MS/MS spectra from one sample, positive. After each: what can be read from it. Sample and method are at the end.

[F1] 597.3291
dominant (>25%)	238.0867 [C15H12NO2+], 210.0918 [C14H12NO+], 146.0603 [C9H8NO+], 86.0967 [C5H12N+]
intermediate (5-25%)	323.1760 [C20H23N2O2+], 256.0973 [C15H14NO3+], 239.0902, 116.0708 [C5H10NO2+], 351.1710 [C21H23N2O3+], 211.0952, 228.1025 [C14H14NO2+], 229.1552 [C11H21N2O3+], 208.0609 [C10H10NO4+], 190.0502 [C10H8NO3+]
minor (<5%)	369.1816 [C21H25N2O4+]
Interpretation: Best ion formula, uncertain: C32H45N4O7+. This ion alone may not settle the call. tR 251 s.

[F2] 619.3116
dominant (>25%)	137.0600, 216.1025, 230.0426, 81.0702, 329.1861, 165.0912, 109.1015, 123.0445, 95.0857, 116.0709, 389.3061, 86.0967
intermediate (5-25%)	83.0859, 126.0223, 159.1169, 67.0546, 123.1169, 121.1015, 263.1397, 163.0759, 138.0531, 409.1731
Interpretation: Low-mass fragments fit 159.1169 C12H15+, 137.0600 C8H9O2+, 123.1169 C9H15+, 123.0445 C7H7O2+, 121.1015 C9H13+, 116.0709 C5H10NO2+, 109.1015 C8H13+, 95.0857 C7H11+, 86.0967 C5H12N+, 83.0859 C6H11+, 81.0702 C6H9+, 67.0546 C5H7+. Formula: undetermined. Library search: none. tR 251 s.

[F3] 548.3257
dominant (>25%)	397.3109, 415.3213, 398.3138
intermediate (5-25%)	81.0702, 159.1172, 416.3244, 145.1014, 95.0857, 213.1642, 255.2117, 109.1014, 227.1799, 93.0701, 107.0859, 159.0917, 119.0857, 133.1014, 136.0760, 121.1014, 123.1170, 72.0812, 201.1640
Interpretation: Ion C27H50NO8S+, likely [M+NH4]+ of C27H46O8S; structure open. tR 251 s.

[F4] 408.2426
dominant (>25%)	277.2168 [C18H29O2+], 125.0963 [C8H13O+], 71.0860 [C5H11+], 81.0702 [C6H9+], 95.0857 [C7H11+], 126.0222, 97.1014 [C7H13+], 85.0287 [C4H5O2+], 203.1280 [C10H19O4+], 99.0806 [C6H11O+], 161.1328 [C12H17+], 107.0857 [C8H11+], 67.0547 [C5H7+], 179.1433 [C12H19O+], 109.1014 [C8H13+], 93.0701 [C7H9+], 295.2270 [C18H31O3+]
intermediate (5-25%)	151.1121 [C10H15O+], 309.2427 [C19H33O3+ (loss of H5NO3S)], 135.1170 [C10H15+], 119.0857 [C9H11+], 79.0545 [C6H7+]
Interpretation: Best ion formula, uncertain: C19H38NO6S+. This scan alone may not settle the call. tR 252 s.

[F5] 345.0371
dominant (>25%)	85.0286 [C4H5O2+], 345.0368 [precursor], 299.0311 [C15H11N2OS2+ (loss of CH2O2)], 105.0337 [C7H5O+], 313.1551
intermediate (5-25%)	258.0044 [C13H8NOS2+ (loss of C3H5NO2)], 164.0789, 285.1946, 109.1014, 241.0430 [C13H9N2OS+], 95.0857, 81.0702, 106.0372, 163.0756, 86.0320, 149.0601 [C9H9O2+], 121.1013, 279.2320, 60.0813, 69.0703, 123.1171, 133.1014
Interpretation: Ion C16H13N2O3S2+, likely [M+H]+ of C16H12N2O3S2; structure open. This scan alone may not settle the call. tR 252 s.

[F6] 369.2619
dominant (>25%)	369.2621 [precursor], 85.0287 [C4H5O2+]
intermediate (5-25%)	72.0812, 95.0857 [C7H11+], 109.1013 [C8H13+], 71.0859 [C5H11+], 135.1170 [C10H15+], 81.0703 [C6H9+], 245.1544
minor (<5%)	60.0813, 121.1015 [C9H13+], 99.0805 [C6H11O+], 350.3250, 93.0701 [C7H9+], 67.0547 [C5H7+], 351.3383, 107.0857 [C8H11+], 119.0858 [C9H11+], 163.1119 [C11H15O+], 161.1330 [C12H17+], 189.1642 [C14H21+], 277.2171 [C18H29O2+ (loss of CH9NaO3)]
Interpretation: Best ion formula, uncertain: C19H38NaO5+. This scan alone may not settle the call. tR 253 s.

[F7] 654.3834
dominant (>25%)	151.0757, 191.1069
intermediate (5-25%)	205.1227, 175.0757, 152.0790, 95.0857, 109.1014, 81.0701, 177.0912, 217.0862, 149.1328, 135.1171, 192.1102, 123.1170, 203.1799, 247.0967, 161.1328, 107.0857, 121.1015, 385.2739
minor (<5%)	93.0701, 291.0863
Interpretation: Low-mass fragments fit 161.1328 C12H17+, 151.0757 C9H11O2+, 149.1328 C11H17+, 135.1171 C10H15+, 123.1170 C9H15+, 121.1015 C9H13+, 109.1014 C8H13+, 107.0857 C8H11+, 95.0857 C7H11+, 81.0701 C6H9+. Formula: undetermined. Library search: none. tR 254 s.

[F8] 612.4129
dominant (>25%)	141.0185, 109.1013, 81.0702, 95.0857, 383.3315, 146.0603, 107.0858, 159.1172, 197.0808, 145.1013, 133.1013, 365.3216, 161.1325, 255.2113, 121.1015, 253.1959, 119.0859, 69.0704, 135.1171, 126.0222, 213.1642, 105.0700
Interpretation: Low-mass fragments fit 161.1325 C12H17+, 159.1172 C12H15+, 145.1013 C11H13+, 141.0185 C6H5O4+, 135.1171 C10H15+, 133.1013 C10H13+, 121.1015 C9H13+, 119.0859 C9H11+, 109.1013 C8H13+, 107.0858 C8H11+, 105.0700 C8H9+, 95.0857 C7H11+, 81.0702 C6H9+, 69.0704 C5H9+. Formula: undetermined. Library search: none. tR 254 s.

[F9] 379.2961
dominant (>25%)	255.1748, 72.0812 [C4H10N+], 361.2856 [C22H37N2O2+ (loss of H2O)], 185.0964 [C13H13O+], 70.0655 [C4H8N+], 326.2483 [C22H32NO+ (loss of 2 H2O + NH3)]
intermediate (5-25%)	119.0858 [C9H11+], 256.1781, 171.0807 [C12H11O+], 343.2751 [C22H35N2O+ (loss of 2 H2O)], 91.0544 [C7H7+], 79.0545 [C6H7+], 344.2591 [C22H34NO2+ (loss of H2O + NH3)], 227.1798, 93.0701 [C7H9+], 157.1015 [C12H13+], 81.0702 [C6H9+], 133.1014 [C10H13+], 199.1120 [C14H15O+], 203.1798 [C15H23+], 67.0547 [C5H7+], 121.1014 [C9H13+]
Interpretation: Ion C22H39N2O3+, likely [M+H]+ of C22H38N2O3; structure open. tR 255 s.

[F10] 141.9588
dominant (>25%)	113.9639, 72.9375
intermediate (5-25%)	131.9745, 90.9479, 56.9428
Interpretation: Reads as inorganic or metal-containing ion. tR 255 s.

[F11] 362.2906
dominant (>25%)	155.1069 [C9H15O2+], 173.1176 [C9H17O3+], 195.1383 [C12H19O2+], 187.1331 [C10H19O3+], 277.2168 [C18H29O2+ (loss of CH11NO3)], 109.1014 [C8H13+], 67.0547 [C5H7+], 81.0702 [C6H9+], 149.1328 [C11H17+], 125.0964 [C8H13O+], 203.1280 [C10H19O4+], 97.1014 [C7H13+], 93.0701 [C7H9+], 71.0859 [C5H11+], 135.1170 [C10H15+], 107.0857 [C8H11+], 99.0806 [C6H11O+], 159.1172 [C12H15+], 227.1646, 95.0857 [C7H11+], 121.1015 [C9H13+], 83.0858 [C6H11+]
Interpretation: Ion C19H40NO5+, likely [M+NH4]+ of C19H36O5; structure open. Likely class: Fatty Acyls. tR 256 s.

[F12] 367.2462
dominant (>25%)	367.2462 [precursor], 85.0286 [C4H5O2+]
intermediate (5-25%)	72.0812, 349.3218, 332.2954, 60.0813, 95.0856 [C7H11+], 81.0702 [C6H9+]
minor (<5%)	121.1014 [C9H13+], 309.2066, 93.0701 [C7H9+], 86.0320, 70.0655, 109.1014 [C8H13+], 350.3251
Interpretation: Ion C19H36NaO5+, likely [M+Na]+ of C19H36O5; structure open. tR 256 s.
Structure candidates for C19H36O5 [M+Na]+, most likely first: bempedoic acid, CC(C)(CCCCCC(O)CCCCCC(C)(C)C(=O)O)C(=O)O, p=0.27; something else, p=0.73

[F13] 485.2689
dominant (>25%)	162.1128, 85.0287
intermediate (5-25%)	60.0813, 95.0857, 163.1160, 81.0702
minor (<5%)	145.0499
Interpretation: Formula candidates: C23H39FN4O4P+ (95% of fragment height); C24H41N2O6S+ (95% of fragment height). If C23H39FN4O4P+: main product ions: 95.0857 C7H11+, 81.0702 C6H9+, 60.0813 C3H10N+. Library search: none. tR 256 s.

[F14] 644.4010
dominant (>25%)	415.3213 [C27H43O3+], 416.3249
intermediate (5-25%)	95.0857 [C7H11+], 215.1799 [C16H23+], 161.1328 [C12H17+], 397.3108, 189.1640 [C14H21+], 149.1327 [C11H17+], 147.1171 [C11H15+], 135.1170 [C10H15+], 175.1484 [C13H19+], 81.0702 [C6H9+], 109.1014 [C8H13+], 201.1640 [C15H21+], 243.2112 [C18H27+], 203.1797 [C15H23+], 257.2269 [C19H29+], 163.1483 [C12H19+], 121.1014 [C9H13+], 107.0857 [C8H11+], 229.1953 [C17H25+], 133.1014 [C10H13+]
Interpretation: Ion C33H58NO11+, likely [M+NH4]+ of C33H54O11; structure open. Likely class: Steroids and steroid derivatives. tR 257 s.

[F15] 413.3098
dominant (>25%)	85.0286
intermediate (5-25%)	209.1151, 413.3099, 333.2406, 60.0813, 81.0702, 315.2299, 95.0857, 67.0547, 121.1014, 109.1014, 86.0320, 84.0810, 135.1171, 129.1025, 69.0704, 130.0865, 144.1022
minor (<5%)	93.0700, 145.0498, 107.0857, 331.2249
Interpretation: Low-mass fragments fit 144.1022 C7H14NO2+, 135.1171 C10H15+, 130.0865 C6H12NO2+, 129.1025 C6H13N2O+, 121.1014 C9H13+, 109.1014 C8H13+, 95.0857 C7H11+, 85.0286 C4H5O2+, 84.0810 C5H10N+, 81.0702 C6H9+, 69.0704 C5H9+, 67.0547 C5H7+, 60.0813 C3H10N+. Formula: undetermined. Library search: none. tR 257 s.

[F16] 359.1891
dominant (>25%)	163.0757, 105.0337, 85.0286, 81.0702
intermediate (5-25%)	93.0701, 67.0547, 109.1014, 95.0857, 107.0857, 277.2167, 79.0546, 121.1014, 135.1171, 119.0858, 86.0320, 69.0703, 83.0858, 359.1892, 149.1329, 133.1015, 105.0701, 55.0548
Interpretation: Low-mass fragments fit 149.1329 C11H17+, 135.1171 C10H15+, 133.1015 C10H13+, 121.1014 C9H13+, 119.0858 C9H11+, 109.1014 C8H13+, 107.0857 C8H11+, 105.0701 C8H9+, 95.0857 C7H11+, 93.0701 C7H9+, 85.0286 C4H5O2+, 83.0858 C6H11+, 81.0702 C6H9+, 79.0546 C6H7+, 69.0703 C5H9+, 67.0547 C5H7+. Formula candidates: C18H31O5S+ (96% of fragment height). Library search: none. tR 259 s.

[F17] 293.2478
dominant (>25%)	81.0702 [C6H9+], 95.0857 [C7H11+], 67.0547 [C5H7+], 109.1014 [C8H13+]
intermediate (5-25%)	93.0701 [C7H9+], 121.1015 [C9H13+], 123.1171 [C9H15+], 137.1327 [C10H17+], 107.0858 [C8H11+], 135.1168 [C10H15+], 119.0858 [C9H11+], 151.1122 [C10H15O+], 83.0858 [C6H11+], 177.1274 [C12H17O+], 131.0857 [C10H11+], 173.1328, 147.1172 [C11H15+], 69.0703 [C5H9+], 79.0545 [C6H7+], 133.1015 [C10H13+], 293.2488 [precursor], 149.1328 [C11H17+]
Interpretation: Tentatively the lipid FA 18:3 methyl ester (C19H32O2, [M+H]+). tR 259 s.

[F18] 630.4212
dominant (>25%)	162.0553 [C9H8NO2+], 59.0497 [C3H7O+], 131.0705 [C6H11O3+]
intermediate (5-25%)	383.3313, 224.0557 [C10H10NO5+], 141.0186 [C6H5O4+], 126.0222, 401.3422 [C27H45O2+], 81.0702 [C6H9+], 206.0450 [C10H8NO4+], 109.1013 [C8H13+], 95.0858 [C7H11+], 355.2636, 145.1016 [C11H13+], 159.1171 [C12H15+], 121.1014 [C9H13+], 163.0585, 135.1171 [C10H15+]
minor (<5%)	105.0700 [C8H9+], 147.1172 [C11H15+], 210.0917 [C14H12NO+], 238.0868 [C15H12NO2+]
Interpretation: Composition C33H60NO10+; not identified further. Likely class: Steroids and steroid derivatives. This scan alone may not settle the call. tR 259 s.

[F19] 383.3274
dominant (>25%)	130.0502 [C5H8NO3+], 365.3173 [C22H41N2O2+ (loss of H2O)], 72.0812 [C4H10N+], 348.2904 [C22H38NO2+ (loss of H2O + NH3)], 383.3275 [precursor], 85.0287 [C4H5O2+], 126.0916 [C7H12NO+], 84.0446 [C4H6NO+], 119.0858 [C9H11+], 132.0117, 121.1014 [C9H13+], 95.0858 [C7H11+]
intermediate (5-25%)	81.0702 [C6H9+], 159.1170 [C12H15+], 105.0701 [C8H9+], 310.1840, 189.1641 [C14H21+], 366.3206, 69.0703 [C5H9+], 133.1014 [C10H13+], 93.0701 [C7H9+], 122.0273
Interpretation: Ion C22H43N2O3+, likely [M+H]+ of C22H42N2O3; structure open. This scan alone may not settle the call. tR 260 s.

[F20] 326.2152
dominant (>25%)	81.0702 [C6H9+], 95.0857 [C7H11+], 122.0273 [C3H8NO2S+], 109.1014 [C8H13+], 121.1014 [C9H13+], 149.1328 [C11H17+], 67.0547 [C5H7+], 107.0857 [C8H11+], 93.0701 [C7H9+], 123.1171 [C9H15+]
intermediate (5-25%)	69.0703 [C5H9+], 135.1171 [C10H15+], 311.2039, 79.0545 [C6H7+], 137.1327 [C10H17+], 83.0858 [C6H11+], 157.1048 [C9H17S+], 251.1834 [C16H27S+ (loss of C2H5NO2)], 87.0265 [C4H7S+], 127.0215 [C6H7OS+], 82.0736, 119.0858 [C9H11+]
Interpretation: Tentatively S-farnesylcysteine, CC(C)=CCCC(C)=CCCC(C)=CCSCC(N)C(=O)O (C18H31NO2S, [M+H]+). Likely class: Prenol lipids. tR 260 s.
Structure candidates for C18H31NO2S [M+H]+, most likely first: S-farnesylcysteine, CC(C)=CCCC(C)=CCCC(C)=CCSCC(N)C(=O)O, p=0.68; CC(C)=CCCC(C)=CCCC(C)=CCNC(CS)C(=O)O, p=0.08; something else, p=0.24

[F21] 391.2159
dominant (>25%)	85.0287 [C4H5O2+]
intermediate (5-25%)	60.0813, 93.0701 [C7H9+], 81.0702 [C6H9+], 67.0547 [C5H7+], 95.0857 [C7H11+], 79.0546 [C6H7+], 119.0858 [C9H11+], 133.1014 [C10H13+], 91.0544 [C7H7+], 107.0857 [C8H11+], 144.1022, 105.0701 [C8H9+], 149.0236 [C8H5O3+]
minor (<5%)	189.1640 [C14H21+], 121.1014 [C9H13+]
Interpretation: Best ion formula, uncertain: C19H35O6S+. This ion alone may not settle the call. tR 261 s.

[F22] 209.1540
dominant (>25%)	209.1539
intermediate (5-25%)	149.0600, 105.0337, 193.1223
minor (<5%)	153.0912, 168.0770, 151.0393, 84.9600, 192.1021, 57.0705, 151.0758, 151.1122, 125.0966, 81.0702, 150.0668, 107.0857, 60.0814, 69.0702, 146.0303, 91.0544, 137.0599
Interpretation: Best ion formula, uncertain: C13H21O2+. tR 261 s.

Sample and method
Organism: Mus musculus
Instrument: Q Exactive
Preparation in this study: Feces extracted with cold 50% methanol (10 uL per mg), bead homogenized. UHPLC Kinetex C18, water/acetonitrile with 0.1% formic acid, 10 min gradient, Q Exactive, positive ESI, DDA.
Method: C18 positive mode DDA Q Exactive
Material: feces
Title: Maternal Infant Mouse Antibiotics
Tags: antibiotics, milk
MassIVE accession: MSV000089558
